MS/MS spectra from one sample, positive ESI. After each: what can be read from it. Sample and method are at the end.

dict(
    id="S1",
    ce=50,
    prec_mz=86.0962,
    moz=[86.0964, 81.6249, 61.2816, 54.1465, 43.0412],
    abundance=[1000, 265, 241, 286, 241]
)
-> The ion is C5H12N+. This scan alone may not settle the call. tR 68 s.

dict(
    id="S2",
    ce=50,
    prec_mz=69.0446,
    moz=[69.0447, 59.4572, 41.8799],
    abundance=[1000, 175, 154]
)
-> Ion formula probably C3H5N2+. Possibly formed in the source. tR 68 s.

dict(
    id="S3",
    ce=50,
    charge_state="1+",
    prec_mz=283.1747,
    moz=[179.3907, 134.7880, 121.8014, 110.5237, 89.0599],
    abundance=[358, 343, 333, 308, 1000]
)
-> The ion is C12H27O7+. This scan alone may not settle the call. Much of the strong signal is not assigned to this ion. tR 68 s.

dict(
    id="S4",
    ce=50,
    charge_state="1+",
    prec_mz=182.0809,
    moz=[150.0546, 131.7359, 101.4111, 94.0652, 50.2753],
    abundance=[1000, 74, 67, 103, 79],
    ion=["C8H8NO2+ (CH4O lost)", "", "", "C6H8N+ (C3H4O3 lost)", ""]
)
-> Ion C9H12NO3+, likely [M+H]+ of C9H11NO3; structure open. tR 69 s.

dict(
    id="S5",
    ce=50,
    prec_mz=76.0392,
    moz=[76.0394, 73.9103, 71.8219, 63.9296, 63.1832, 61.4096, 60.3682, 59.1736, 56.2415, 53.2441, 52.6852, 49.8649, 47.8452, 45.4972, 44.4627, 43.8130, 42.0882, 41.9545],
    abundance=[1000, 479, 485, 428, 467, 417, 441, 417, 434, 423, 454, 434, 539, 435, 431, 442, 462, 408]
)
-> Ion formula probably C2H6NO2+. This scan alone may not settle the call. Much of the strong signal is not assigned to this ion. tR 69 s.

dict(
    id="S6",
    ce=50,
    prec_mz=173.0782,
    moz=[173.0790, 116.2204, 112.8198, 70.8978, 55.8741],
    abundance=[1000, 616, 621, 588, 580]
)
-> The ion is C6H14NaO4+. This ion alone may not settle the call. Much of the strong signal is not assigned to this ion. tR 69 s.

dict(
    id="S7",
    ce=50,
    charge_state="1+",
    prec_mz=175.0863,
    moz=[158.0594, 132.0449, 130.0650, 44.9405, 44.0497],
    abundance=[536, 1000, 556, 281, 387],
    ion=["C10H8NO+ (NH3 lost)", "C8H6NO+ (C2H5N lost)", "C9H8N+ (CH3NO lost)", "", "C2H6N+"]
)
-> Ion C10H11N2O+, likely [M+H]+ of C10H10N2O; structure open. tR 69 s.

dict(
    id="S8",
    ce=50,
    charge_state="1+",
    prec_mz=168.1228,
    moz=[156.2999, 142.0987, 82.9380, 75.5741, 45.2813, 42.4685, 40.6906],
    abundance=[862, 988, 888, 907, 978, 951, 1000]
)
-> Ion formula probably C6H18NO4+. This scan alone may not settle the call. Much of the strong signal is not assigned to this ion. tR 69 s.

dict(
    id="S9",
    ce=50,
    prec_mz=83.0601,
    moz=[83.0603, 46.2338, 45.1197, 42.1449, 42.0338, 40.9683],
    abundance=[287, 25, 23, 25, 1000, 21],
    ion=["precursor", "", "", "", "C2H4N+ (C2H3N lost)", ""]
)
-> The ion is C4H7N2+. This scan alone may not settle the call. tR 70 s.

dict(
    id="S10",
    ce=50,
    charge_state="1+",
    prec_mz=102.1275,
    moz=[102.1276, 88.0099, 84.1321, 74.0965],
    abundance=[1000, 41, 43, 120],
    ion=["precursor", "", "", "C4H12N+ (C2H4 lost)"]
)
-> [M+H]+ of C6H15N, probably Triethylamine, CCN(CC)CC. Class: Organonitrogen compounds. This scan alone may not settle the call. tR 70 s.
Ranked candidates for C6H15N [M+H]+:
- Triethylamine, CCN(CC)CC, p=72%
- none of these, p=28%

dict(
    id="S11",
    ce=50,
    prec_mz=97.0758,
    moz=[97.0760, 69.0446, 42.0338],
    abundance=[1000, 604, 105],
    ion=["precursor", "C3H5N2+ (C2H4 lost)", "C2H4N+ (C3H5N lost)"]
)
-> Ion C5H9N2+, likely [M+H]+ of C5H8N2; structure open. The spectrum may be mixed. tR 70 s.

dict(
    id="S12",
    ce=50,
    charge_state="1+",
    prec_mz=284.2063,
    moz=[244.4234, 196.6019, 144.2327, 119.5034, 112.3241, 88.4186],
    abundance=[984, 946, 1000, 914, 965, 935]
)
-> Ion formula probably C12H30NO6+. This scan alone may not settle the call. Much of the strong signal is not assigned to this ion. tR 70 s.

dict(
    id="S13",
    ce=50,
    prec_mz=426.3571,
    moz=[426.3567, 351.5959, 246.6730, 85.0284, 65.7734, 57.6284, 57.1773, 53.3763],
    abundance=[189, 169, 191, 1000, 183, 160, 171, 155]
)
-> The ion is C25H48NO4+. This scan alone may not settle the call. tR 70 s.

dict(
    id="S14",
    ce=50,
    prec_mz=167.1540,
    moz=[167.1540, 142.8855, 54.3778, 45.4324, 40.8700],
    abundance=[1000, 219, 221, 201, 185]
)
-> Ion formula probably C10H19N2+. This scan alone may not settle the call. tR 70 s.

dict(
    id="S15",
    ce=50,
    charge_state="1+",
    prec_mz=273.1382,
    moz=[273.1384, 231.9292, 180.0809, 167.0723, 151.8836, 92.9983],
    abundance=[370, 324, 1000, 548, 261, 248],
    ion=["precursor", "", "C13H10N+ (C6H7N lost)", "C12H9N+•", "", ""]
)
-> Ion formula probably C19H17N2+. tR 70 s.
Ranked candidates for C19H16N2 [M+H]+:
- N,N'-diphenylbenzenecarboximidamide, c1ccc(N=C(Nc2ccccc2)c2ccccc2)cc1, p=16%
- none of these, p=84%

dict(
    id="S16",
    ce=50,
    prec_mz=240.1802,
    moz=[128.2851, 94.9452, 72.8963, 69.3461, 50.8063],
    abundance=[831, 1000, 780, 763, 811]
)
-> The ion is C10H26NO5+. This scan alone may not settle the call. Much of the strong signal is not assigned to this ion. tR 70 s.

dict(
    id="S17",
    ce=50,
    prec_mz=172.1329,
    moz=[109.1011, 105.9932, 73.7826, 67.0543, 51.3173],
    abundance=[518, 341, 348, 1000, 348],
    ion=["C8H13+ (CH5NO2 lost)", "", "", "C5H7+", ""]
)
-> The ion is C9H18NO2+. tR 70 s.

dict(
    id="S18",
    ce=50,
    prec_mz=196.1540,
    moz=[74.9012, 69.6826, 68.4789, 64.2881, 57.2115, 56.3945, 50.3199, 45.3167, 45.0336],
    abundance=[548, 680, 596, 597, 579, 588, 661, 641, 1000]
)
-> The ion is C8H22NO4+. This scan alone may not settle the call. Much of the strong signal is not assigned to this ion. The spectrum may be mixed. tR 70 s.

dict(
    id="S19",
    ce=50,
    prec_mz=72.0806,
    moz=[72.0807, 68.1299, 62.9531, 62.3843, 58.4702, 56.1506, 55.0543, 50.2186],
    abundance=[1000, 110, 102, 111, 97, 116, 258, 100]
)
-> The ion is C4H10N+. This scan alone may not settle the call. tR 71 s.

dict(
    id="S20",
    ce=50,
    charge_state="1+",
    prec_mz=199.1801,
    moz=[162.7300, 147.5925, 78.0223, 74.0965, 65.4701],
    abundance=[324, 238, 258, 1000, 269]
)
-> The ion is C11H23N2O+. This scan alone may not settle the call. tR 71 s.

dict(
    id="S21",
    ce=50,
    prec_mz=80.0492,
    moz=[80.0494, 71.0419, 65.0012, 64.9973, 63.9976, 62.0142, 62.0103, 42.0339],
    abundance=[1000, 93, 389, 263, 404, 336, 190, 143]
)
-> Ion formula probably C5H6N+. Possibly formed in the source. The spectrum may be mixed. tR 71 s.

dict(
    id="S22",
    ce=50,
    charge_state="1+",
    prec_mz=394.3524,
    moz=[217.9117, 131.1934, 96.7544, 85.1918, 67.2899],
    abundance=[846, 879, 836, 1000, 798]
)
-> The ion is C21H48NO5+. This scan alone may not settle the call. Much of the strong signal is not assigned to this ion. tR 71 s.

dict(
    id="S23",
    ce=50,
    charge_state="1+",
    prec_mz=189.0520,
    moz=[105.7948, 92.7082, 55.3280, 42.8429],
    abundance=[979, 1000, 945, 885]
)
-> The ion is C6H14KO4+. This ion alone may not settle the call. Much of the strong signal is not assigned to this ion. tR 71 s.

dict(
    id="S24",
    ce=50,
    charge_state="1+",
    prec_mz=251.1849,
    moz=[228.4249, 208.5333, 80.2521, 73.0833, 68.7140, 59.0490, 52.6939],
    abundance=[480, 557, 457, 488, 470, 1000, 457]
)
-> Ion formula probably C12H27O5+. This scan alone may not settle the call. Much of the strong signal is not assigned to this ion. tR 71 s.

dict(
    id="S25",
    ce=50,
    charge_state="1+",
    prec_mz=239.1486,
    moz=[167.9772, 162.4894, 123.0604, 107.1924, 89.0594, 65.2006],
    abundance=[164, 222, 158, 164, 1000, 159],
    ion=["", "", "", "", "C4H9O2+", ""]
)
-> [M+H]+ of C10H22O6; best candidate, uncertain: pentaethylene glycol, OCCOCCOCCOCCOCCO. tR 71 s.
Ranked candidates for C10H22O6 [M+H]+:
- pentaethylene glycol, OCCOCCOCCOCCOCCO, p=52%
- none of these, p=48%

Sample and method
MS platform: Thermo Orbitrap Exploris 240
Sample: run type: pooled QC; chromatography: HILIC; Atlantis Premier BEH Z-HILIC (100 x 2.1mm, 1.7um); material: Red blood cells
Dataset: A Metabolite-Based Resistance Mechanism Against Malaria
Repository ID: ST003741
